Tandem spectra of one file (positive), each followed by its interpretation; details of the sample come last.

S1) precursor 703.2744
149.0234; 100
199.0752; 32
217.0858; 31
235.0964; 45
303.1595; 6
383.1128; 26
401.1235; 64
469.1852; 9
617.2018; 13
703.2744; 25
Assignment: Formula candidates: C39H43O12+ 0.16. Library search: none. It comes off at 1162 s.

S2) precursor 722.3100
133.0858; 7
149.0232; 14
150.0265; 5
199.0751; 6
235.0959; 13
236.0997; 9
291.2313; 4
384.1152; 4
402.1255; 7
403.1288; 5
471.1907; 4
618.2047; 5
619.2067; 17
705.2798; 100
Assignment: Formula candidates: C35H46F2N3O11+ 0.09; C38H45FN3O10+ 0.09. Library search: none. It comes off at 1164 s.

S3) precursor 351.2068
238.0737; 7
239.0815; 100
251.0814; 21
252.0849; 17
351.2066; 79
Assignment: C22H27N2O2+; most likely C22H26N2O2 as [M+H]+. No structure assigned. Likely class: Anthracenes. It comes off at 1173 s.
Structure candidates for C22H26N2O2 [M+H]+, most likely first: 1-amino-4-(octylamino)anthracene-9,10-dione, CCCCCCCCNc1ccc(N)c2c1C(=O)c1ccccc1C2=O: 13% | CCCCC(CC)CNc1ccc(N)c2c1C(=O)c1ccccc1C2=O (in silico): 3% | other: 84%
Peaks: m/z 239.0815 C14H11N2O2+ (loss of C8H16) | m/z 251.0814 C15H11N2O2+ (loss of C7H16) | m/z 351.2066 C22H27N2O2+ precursor

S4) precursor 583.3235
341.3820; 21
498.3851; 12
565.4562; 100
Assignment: Best ion formula, uncertain: C27H52O11P+. A better scan would help confirm this. Much of the strong signal is not assigned to this ion. It comes off at 1177 s.

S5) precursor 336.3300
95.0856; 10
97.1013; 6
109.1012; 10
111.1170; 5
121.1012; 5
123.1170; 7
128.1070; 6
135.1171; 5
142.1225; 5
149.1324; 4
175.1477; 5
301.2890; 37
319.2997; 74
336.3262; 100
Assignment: Fragments with one fitting formula: 135.1171 C10H15+, 123.1170 C9H15+, 121.1012 C9H13+, 111.1170 C8H15+, 109.1012 C8H13+, 97.1013 C7H13+, 95.0856 C7H11+. No formula scored well. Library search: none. It comes off at 1177 s.

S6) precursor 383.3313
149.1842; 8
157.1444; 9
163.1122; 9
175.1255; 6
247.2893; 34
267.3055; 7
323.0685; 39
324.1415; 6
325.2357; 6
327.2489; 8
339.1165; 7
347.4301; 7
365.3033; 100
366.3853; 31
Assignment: Fragments with one fitting formula: 163.1122 C11H15O+, 157.1444 C7H17N4+. No formula scored well. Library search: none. It comes off at 1192 s.

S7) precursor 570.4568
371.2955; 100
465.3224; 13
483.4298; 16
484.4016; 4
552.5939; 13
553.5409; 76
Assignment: Best ion formula, uncertain: C29H64NO9+. A better scan would help confirm this. Much of the strong signal is not assigned to this ion. It comes off at 1196 s.

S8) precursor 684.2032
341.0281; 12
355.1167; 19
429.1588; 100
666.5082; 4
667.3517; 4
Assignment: Reads as siloxane background ion. A better scan would help confirm this. It comes off at 1197 s.

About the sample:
Organism or sample type: Mus musculus; MERS coronavirus
Instrument: LTQ Orbitrap Velos
Preparation in this study: MPLEx chloroform/methanol extraction of lung homogenate; lipid (organic) phase analysed by LC-MS/MS on an LTQ Orbitrap Velos, positive mode, HSS T3 column.
Run details: dose: 5x10^4 pfu; treatment: icMERS-CoV MA1 infection, 5x10^4 pfu; material: lung; strain: C57BL/6J-hDPP4; time: day 7; method: lipidomics LC-MS/MS positive mode, LTQ Orbitrap Velos, HSS T3
Study: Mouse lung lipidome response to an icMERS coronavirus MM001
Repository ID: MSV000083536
